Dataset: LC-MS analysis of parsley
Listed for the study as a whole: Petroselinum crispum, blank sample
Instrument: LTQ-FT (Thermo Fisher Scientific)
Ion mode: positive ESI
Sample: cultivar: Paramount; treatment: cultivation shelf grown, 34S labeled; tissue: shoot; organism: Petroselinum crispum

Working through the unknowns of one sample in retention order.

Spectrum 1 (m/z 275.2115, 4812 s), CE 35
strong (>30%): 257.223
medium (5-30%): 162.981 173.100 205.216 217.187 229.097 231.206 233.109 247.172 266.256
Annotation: Ion formula probably C17H27N2O+. Another ion of the same compound would help confirm this. Some main peaks are unassigned, so the spectrum may be mixed.

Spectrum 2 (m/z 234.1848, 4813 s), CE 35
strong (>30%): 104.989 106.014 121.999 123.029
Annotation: Ion formula probably C15H24NO+. A better scan would help confirm this. Some main peaks are unassigned, so the spectrum may be mixed.

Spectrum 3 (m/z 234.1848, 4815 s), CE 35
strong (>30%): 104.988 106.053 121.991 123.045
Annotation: Ion formula probably C15H24NO+. Some main peaks are unassigned, so the spectrum may be mixed.

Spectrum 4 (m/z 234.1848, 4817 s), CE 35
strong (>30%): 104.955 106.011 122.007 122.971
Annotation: Ion formula probably C15H24NO+. A better scan would help confirm this. Some main peaks are unassigned, so the spectrum may be mixed.

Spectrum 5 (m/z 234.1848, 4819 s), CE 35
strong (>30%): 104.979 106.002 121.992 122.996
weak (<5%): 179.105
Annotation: Ion formula probably C15H24NO+. Some main peaks are unassigned, so the spectrum may be mixed.

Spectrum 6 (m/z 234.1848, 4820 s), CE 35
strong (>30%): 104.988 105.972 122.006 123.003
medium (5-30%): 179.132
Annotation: Ion formula probably C15H24NO+. A better scan would help confirm this. Some main peaks are unassigned, so the spectrum may be mixed.

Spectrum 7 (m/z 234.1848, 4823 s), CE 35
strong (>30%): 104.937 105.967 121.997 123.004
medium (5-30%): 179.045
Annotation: Ion formula probably C15H24NO+. Some main peaks are unassigned, so the spectrum may be mixed.

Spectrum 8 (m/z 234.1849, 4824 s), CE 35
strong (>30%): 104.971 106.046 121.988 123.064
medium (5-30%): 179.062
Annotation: Ion formula probably C15H24NO+. A better scan would help confirm this. Some main peaks are unassigned, so the spectrum may be mixed.

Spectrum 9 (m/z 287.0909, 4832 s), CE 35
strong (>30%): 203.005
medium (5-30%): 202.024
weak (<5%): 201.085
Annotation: Ion formula probably C16H15O5+. A better scan would help confirm this. Some main peaks are unassigned, so the spectrum may be mixed.

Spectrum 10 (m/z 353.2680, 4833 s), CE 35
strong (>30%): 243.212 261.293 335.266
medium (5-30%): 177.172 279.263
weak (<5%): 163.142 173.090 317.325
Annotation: Ion formula probably C21H37O4+. The call may need more than this one scan. Some main peaks are unassigned, so the spectrum may be mixed.

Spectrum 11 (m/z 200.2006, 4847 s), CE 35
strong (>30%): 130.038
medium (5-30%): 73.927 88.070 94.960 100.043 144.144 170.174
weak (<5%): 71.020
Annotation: Ion formula probably C12H26NO+. A better scan would help confirm this. Some main peaks are unassigned, so the spectrum may be mixed.

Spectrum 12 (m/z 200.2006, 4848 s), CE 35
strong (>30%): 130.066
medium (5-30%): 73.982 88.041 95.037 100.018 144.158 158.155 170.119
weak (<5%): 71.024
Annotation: Ion formula probably C12H26NO+. Some main peaks are unassigned, so the spectrum may be mixed.

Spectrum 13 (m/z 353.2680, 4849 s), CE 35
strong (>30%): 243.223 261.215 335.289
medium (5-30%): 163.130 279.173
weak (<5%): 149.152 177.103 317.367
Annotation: Ion formula probably C21H37O4+. The call may need more than this one scan. Some main peaks are unassigned, so the spectrum may be mixed.

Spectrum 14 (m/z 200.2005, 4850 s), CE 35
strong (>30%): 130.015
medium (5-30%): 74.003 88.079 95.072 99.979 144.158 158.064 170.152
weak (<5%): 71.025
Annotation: Ion formula probably C12H26NO+. A better scan would help confirm this. Some main peaks are unassigned, so the spectrum may be mixed.

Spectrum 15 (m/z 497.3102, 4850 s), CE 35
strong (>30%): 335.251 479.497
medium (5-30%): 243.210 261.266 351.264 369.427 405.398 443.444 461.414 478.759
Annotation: Ion formula probably C27H45O8+. Some main peaks are unassigned, so the spectrum may be mixed.
